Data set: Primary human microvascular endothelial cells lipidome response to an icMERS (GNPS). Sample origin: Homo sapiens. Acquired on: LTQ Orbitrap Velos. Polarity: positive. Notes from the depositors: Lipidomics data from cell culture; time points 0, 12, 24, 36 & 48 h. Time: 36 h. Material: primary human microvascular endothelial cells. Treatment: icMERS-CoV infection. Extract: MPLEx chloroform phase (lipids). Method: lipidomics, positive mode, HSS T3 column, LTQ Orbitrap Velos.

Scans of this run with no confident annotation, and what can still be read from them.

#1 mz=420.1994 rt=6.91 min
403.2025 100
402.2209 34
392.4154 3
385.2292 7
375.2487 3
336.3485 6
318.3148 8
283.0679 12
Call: Tentative composition C22H30NO7+. Another ion of the same compound would help confirm this.

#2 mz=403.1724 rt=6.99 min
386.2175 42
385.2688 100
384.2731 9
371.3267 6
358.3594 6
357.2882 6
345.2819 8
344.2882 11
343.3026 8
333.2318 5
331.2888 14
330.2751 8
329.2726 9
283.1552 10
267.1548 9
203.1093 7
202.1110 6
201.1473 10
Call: Tentative composition C22H27O7+. This scan alone may not settle the call. Some main peaks are unassigned, so the spectrum may be mixed.

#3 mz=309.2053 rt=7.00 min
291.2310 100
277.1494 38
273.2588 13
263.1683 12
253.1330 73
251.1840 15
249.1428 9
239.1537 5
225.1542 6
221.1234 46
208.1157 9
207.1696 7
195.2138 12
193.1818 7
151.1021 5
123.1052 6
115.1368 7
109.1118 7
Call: Composition C18H29O4+; not identified further. This scan alone may not settle the call. Some main peaks are unassigned, so the spectrum may be mixed.

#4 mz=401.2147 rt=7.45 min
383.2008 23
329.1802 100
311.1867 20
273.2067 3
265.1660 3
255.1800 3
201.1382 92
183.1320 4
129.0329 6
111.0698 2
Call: Composition C20H33O8+; not identified further. This scan alone may not settle the call. Some main peaks are unassigned, so the spectrum may be mixed.

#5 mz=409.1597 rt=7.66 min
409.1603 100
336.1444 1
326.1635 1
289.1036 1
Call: Tentative composition C22H26NaO6+. Another ion of the same compound would help confirm this.

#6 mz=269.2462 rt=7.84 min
251.1993 24
213.0669 13
195.1373 100
191.1787 23 C14H23+ (C3H10O2 lost)
163.1475 24
151.1476 28 C11H19+
149.1320 36
139.0752 13
137.1321 30 C10H17+
137.0955 15 C9H13O+
135.1163 21 C10H15+
127.1111 15 C8H15O+
123.1164 63 C9H15+
121.1006 22 C9H13+
111.1162 13 C8H15+
109.1007 77 C8H13+
107.0850 14 C8H11+
95.0849 29 C7H11+
Call: C17H33O2+; most likely C17H32O2 as [M+H]+. No structure assigned. This scan alone may not settle the call.

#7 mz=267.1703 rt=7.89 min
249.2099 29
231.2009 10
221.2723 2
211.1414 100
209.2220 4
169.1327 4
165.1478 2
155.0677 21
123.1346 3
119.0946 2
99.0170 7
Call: Composition C12H28O4P+; not identified further. This scan alone may not settle the call. Some main peaks are unassigned, so the spectrum may be mixed.

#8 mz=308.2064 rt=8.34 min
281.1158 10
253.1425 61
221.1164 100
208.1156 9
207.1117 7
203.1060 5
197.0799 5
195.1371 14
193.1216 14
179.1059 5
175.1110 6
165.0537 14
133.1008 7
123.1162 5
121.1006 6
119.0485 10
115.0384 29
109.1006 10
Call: No annotation.

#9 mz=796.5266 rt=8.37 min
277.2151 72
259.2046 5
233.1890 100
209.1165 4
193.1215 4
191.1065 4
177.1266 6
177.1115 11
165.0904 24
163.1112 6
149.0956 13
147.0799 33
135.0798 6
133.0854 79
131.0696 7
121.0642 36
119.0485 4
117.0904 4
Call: By mass alone: 163.1112 C11H15O+, 149.0956 C10H13O+.

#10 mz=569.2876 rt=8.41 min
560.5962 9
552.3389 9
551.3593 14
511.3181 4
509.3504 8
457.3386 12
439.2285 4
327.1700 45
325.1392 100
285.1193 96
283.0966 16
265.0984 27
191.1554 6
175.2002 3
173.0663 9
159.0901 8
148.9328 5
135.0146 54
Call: Tentative composition C36H41O6+. This scan alone may not settle the call. Some main peaks are unassigned, so the spectrum may be mixed.

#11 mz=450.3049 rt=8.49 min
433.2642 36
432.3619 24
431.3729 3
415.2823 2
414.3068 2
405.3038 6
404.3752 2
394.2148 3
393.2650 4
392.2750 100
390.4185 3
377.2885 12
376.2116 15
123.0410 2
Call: Formula candidates: C22H44NO8+ 0.12.

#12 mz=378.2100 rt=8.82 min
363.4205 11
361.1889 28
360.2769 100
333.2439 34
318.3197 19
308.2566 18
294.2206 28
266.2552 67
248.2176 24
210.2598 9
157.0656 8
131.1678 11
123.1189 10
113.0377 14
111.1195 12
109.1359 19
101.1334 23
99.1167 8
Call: By mass alone: 113.0377 C9H5+, 99.1167 C7H15+.

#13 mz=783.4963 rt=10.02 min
775.4324 3
774.6815 2
766.4907 7
765.5674 13
763.9160 2
753.8405 3
752.9982 2
749.6471 2
725.6116 2
393.2540 2
392.2664 100 C25H37NaO2+•
391.4132 8
390.3982 2
374.1999 11
308.3781 3
Call: Tentative composition C44H72NaO10+.

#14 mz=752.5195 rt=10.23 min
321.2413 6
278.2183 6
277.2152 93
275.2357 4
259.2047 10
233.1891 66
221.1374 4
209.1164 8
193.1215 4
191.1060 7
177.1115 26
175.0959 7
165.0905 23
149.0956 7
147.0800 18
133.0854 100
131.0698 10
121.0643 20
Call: Formula candidates: C42H75NO8P+ 0.60; C49H70NO5+ 0.22. Top candidate: [M+H]+ of C42H74NO8P. Under C42H75NO8P+: fragments: 321.2413 C20H33O3+, 277.2152 C18H29O2+, 275.2357 C19H31O+, 259.2047 C18H27O+, 233.1891 C16H25O+, 209.1164 C12H17O3+, 193.1215 C12H17O2+, 191.1060 C12H15O2+, 175.0959 C8H15O4+, 165.0905 C10H13O2+, 149.0956 C10H13O+, 147.0800 C10H11O+, 131.0698 C6H11O3+, 121.0643 C8H9O+.

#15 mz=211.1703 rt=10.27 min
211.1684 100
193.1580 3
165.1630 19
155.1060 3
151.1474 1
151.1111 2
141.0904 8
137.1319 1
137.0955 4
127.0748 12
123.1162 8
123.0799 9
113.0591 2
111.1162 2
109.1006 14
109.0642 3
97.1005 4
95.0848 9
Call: By mass alone: 165.1630 C12H21+, 155.1060 C9H15O2+, 151.1474 C11H19+, 137.1319 C10H17+, 123.1162 C9H15+, 111.1162 C8H15+, 109.1006 C8H13+, 97.1005 C7H13+, 95.0848 C7H11+.

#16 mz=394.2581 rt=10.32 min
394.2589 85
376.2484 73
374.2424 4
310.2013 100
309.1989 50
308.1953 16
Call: Tentative composition C19H40NO5S+. This scan alone may not settle the call.

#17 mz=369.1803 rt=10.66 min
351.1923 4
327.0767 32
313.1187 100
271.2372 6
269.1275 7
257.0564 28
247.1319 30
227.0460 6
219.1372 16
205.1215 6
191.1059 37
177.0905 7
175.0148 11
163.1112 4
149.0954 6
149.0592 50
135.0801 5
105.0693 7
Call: Losses from the precursor: C4H8 to 313.1187. By mass alone: 135.0801 C9H11O+, 105.0693 C8H9+. Formula candidates: C19H30O5P+ 0.49.

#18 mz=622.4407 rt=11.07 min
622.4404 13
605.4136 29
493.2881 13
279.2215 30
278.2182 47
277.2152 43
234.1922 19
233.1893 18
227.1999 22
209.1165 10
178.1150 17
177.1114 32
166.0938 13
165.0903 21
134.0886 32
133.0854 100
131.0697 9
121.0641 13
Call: Tentative composition C32H62NO10+. What was isolated is the M+2 isotope of that ion.

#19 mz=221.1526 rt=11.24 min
221.1524 100 C14H21O2+ (precursor)
203.1421 5 C14H19O+ (H2O lost)
203.1059 2
193.1214 5 C12H17O2+ (C2H4 lost)
179.1058 15 C11H15O2+ (C3H6 lost)
175.1110 5 C12H15O+ (C2H6O lost)
165.0903 5 C10H13O2+ (C4H8 lost)
165.0538 21
161.0954 2 C11H13O+ (C3H8O lost)
151.0747 6 C9H11O2+ (C5H10 lost)
149.0952 2 C10H13O+ (C4H8O lost)
149.0592 1
147.0798 5 C10H11O+ (C4H10O lost)
137.0594 2 C8H9O2+ (C6H12 lost)
135.0798 2 C9H11O+ (C5H10O lost)
133.0642 2 C9H9O+ (C5H12O lost)
119.0484 1 C8H7O+
99.0798 1
Call: C14H21O2+; most likely C14H20O2 as [M+H]+. No structure assigned.

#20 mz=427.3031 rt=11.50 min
340.1610 2
315.1789 50 C16H27O6+
313.1754 5
277.2152 52 C18H29O2+
271.1530 8 C14H23O5+
233.1890 50 C16H25O+
227.1271 7 C12H19O4+
209.1165 31 C12H17O3+
177.1115 13
165.0904 97 C10H13O2+
163.1110 2
149.0954 3
149.0592 4
147.0799 20 C10H11O+
133.0854 86
121.0642 100 C8H9O+
119.0485 3
93.0693 3
Call: [M+H]+ of C24H42O6; best candidate, uncertain: CC(C)(C)CC(C)(C)c1ccc(OCCOCCOCCOCCOCCO)cc1.
Structure candidates for C24H42O6 [M+H]+, most likely first: CC(C)(C)CC(C)(C)c1ccc(OCCOCCOCCOCCOCCO)cc1, p=0.69 | CCCCCC(C)(C)c1ccc(OCCOCCOCCOCCOCCO)cc1, p=0.04 | not listed, p=0.27

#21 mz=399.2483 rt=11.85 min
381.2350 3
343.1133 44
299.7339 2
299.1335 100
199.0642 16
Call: Composition C18H40O7P+; not identified further. This scan alone may not settle the call. Some main peaks are unassigned, so the spectrum may be mixed.

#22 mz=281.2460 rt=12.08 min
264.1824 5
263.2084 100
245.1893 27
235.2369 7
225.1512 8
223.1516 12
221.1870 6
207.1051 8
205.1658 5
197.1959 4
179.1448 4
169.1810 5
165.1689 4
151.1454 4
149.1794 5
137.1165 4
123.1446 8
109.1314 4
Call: Tentative composition C18H33O2+. This scan alone may not settle the call. Some main peaks are unassigned, so the spectrum may be mixed.

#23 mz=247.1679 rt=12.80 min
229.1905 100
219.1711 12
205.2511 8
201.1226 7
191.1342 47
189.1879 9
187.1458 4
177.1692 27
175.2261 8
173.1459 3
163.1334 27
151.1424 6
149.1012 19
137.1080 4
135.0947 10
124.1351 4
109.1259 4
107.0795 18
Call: Composition C16H23O2+; not identified further. This scan alone may not settle the call. Some main peaks are unassigned, so the spectrum may be mixed.

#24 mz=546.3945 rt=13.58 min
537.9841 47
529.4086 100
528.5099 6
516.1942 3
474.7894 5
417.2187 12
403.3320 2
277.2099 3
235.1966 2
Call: Composition C29H56NO8+; not identified further. This scan alone may not settle the call. Some main peaks are unassigned, so the spectrum may be mixed.

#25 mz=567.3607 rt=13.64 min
550.4252 8
549.4190 4
537.8229 4
511.3026 6
486.3123 11
485.3126 100 C29H43NO5+•
445.2671 3
385.3054 3
324.2325 3
301.1503 3
284.2190 2
202.1634 3
Call: Tentative composition C30H51N2O8+. This scan alone may not settle the call.
